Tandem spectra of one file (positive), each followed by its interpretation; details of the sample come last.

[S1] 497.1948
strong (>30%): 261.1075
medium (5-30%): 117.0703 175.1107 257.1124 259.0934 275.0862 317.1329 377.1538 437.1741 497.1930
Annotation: Reads as metal adduct ion. Confidence 0.51. Retention time: 4.7 min.

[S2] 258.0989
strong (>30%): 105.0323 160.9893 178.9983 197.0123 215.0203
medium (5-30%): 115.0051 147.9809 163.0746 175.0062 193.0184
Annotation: Reads as metal adduct ion. Confidence 0.55. Retention time: 4.6 min.

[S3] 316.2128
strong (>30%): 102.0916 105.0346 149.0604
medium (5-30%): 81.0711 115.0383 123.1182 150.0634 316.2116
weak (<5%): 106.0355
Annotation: A weak lead: CAR 9:1;O, C16H29NO5, [M+H]+. This scan alone may not settle the call. Confidence 0.60. Retention time: 2.5 min.
Annotated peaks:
- 81.0711: C6H9+
- 102.0916: C5H12NO+
- 105.0346: C7H5O+
- 115.0383: C5H7O3+
- 123.1182: C9H15+
- 149.0604: C9H9O2+
- 316.2116: C16H30NO5+ (precursor)

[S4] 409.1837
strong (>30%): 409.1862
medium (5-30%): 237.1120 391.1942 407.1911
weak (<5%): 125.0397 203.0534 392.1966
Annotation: The ion is C19H30NaO8+. This scan alone may not settle the call. Retention time: 2.8 min.

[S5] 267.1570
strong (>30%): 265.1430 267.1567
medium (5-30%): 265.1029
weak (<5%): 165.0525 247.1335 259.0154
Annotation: Tentative composition C15H23O4+. This scan alone may not settle the call. Retention time: 3.3 min.

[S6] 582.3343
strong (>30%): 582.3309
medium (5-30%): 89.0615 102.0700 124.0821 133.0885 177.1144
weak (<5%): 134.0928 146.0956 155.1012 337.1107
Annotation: Low-mass fragments fit 89.0615 C4H9O2+. Retention time: 4.0 min.

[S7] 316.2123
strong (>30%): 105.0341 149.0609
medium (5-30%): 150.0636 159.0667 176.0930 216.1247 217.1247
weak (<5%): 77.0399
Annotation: [M+H]+ of C16H29NO5; a weak lead is COC(=O)CCC(=O)OCCN1C(C)(C)CC(O)CC1(C)C or something close to it. This scan alone may not settle the call. Confidence 0.52. Retention time: 1.5 min.
Possible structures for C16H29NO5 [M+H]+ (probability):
- COC(=O)CCC(=O)OCCN1C(C)(C)CC(O)CC1(C)C, p=33%
- C=C(CC(=O)OC)OOCCN1C(C)(C)CC(O)CC1(C)C, p=6%
- COC(=O)CCC(=O)OCCN1C(C)(C)CCC(O)C1(C)C, p=4%
- not listed, p=57%
Annotated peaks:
- 77.0399: C6H5+
- 105.0341: C7H5O+
- 149.0609: C9H9O2+
- 159.0667: C7H11O4+
- 176.0930: C7H14NO4+
- 216.1247: C10H18NO4+
- 217.1247: C14H17O2+ (loss of C2H13NO3)

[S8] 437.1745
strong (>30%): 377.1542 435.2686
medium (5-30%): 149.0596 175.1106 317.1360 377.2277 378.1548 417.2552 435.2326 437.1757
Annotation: Tentative composition C20H30NaO9+. This scan alone may not settle the call. Some main peaks are unassigned, so the spectrum may be mixed. Retention time: 4.7 min.

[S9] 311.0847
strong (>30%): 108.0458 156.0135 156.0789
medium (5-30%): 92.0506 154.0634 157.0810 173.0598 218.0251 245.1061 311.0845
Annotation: [M+H]+ of C12H14N4O4S; a weak lead is Sulfadimethoxine, COc1cc(NS(=O)(=O)c2ccc(N)cc2)nc(OC)n1 or something close to it. This scan alone may not settle the call. Confidence 0.61. Retention time: 3.9 min.
Possible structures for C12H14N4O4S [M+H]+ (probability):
- Sulfadimethoxine, COc1cc(NS(=O)(=O)c2ccc(N)cc2)nc(OC)n1, p=40%
- Sulfadoxine, COc1ncnc(NS(=O)(=O)c2ccc(N)cc2)c1OC, p=10%
- sulphamoprine, COc1cc(OC)nc(NS(=O)(=O)c2ccc(N)cc2)n1, p=9%
- not listed, p=41%
Annotated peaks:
- 92.0506: C6H6N+
- 108.0458: C6H6NO+
- 156.0135: C6H6NO2S+
- 245.1061: C12H13N4O2+ (loss of H2O2S)
- 311.0845: C12H15N4O4S+ (precursor)

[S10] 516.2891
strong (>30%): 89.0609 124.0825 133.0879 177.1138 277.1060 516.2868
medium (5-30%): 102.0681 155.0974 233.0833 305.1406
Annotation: Low-mass fragments fit 89.0609 C4H9O2+. Retention time: 3.9 min.

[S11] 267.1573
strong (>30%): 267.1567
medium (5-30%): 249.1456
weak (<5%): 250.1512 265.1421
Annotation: [M+Na]+ of C13H24O4; a weak lead is Brassylic acid, O=C(O)CCCCCCCCCCCC(=O)O or something close to it. Confidence 0.54. Retention time: 3.5 min.
Possible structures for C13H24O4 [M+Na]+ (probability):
- Brassylic acid, O=C(O)CCCCCCCCCCCC(=O)O, p=41%
- 7-Megastigmene-3,5,6,9-tetraol, CC(O)C=CC1(O)C(C)(C)CC(O)CC1(C)O, p=3%
- not listed, p=56%
Annotated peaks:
- 249.1456: C13H22NaO3+ (loss of H2O)
- 267.1567: C13H24NaO4+ (precursor)

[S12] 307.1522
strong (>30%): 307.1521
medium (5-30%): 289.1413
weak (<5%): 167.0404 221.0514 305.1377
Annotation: Tentative composition C15H24NaO5+. Retention time: 3.5 min.

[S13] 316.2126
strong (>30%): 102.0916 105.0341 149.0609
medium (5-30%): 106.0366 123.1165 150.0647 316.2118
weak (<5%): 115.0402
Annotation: A weak lead: CAR 9:1;O, C16H29NO5, [M+H]+. This scan alone may not settle the call. Confidence 0.61. Retention time: 2.4 min.
Annotated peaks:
- 102.0916: C5H12NO+
- 105.0341: C7H5O+
- 115.0402: C5H7O3+
- 123.1165: C9H15+
- 149.0609: C9H9O2+
- 316.2118: C16H30NO5+ (precursor)

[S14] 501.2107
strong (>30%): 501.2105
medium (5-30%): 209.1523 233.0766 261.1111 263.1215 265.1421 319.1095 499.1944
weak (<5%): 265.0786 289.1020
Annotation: Likely formula C25H34O9 ([M+Na]+, ion C25H34NaO9+). This ion alone may not settle the call. Confidence 0.71. Retention time: 3.6 min.
Annotated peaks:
- 233.0766: C11H14NaO4+
- 289.1020: C14H18NaO5+
- 501.2105: C25H34NaO9+ (precursor)

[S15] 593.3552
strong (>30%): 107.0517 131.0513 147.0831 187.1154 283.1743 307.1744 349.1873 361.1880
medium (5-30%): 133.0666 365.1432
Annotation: No confident match or formula. Retention time: 4.1 min.

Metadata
Species: Homo sapiens
Mass spectrometer: maXis
Study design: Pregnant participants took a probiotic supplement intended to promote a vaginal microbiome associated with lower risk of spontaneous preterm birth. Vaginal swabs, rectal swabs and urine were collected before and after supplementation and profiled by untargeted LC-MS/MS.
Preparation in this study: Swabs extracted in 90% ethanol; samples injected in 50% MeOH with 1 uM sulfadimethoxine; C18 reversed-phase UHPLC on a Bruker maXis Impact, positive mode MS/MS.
Treatment: before probiotic supplement
Method: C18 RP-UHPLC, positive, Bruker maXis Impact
Clinical group: pregnant
Material: rectal swab
Study: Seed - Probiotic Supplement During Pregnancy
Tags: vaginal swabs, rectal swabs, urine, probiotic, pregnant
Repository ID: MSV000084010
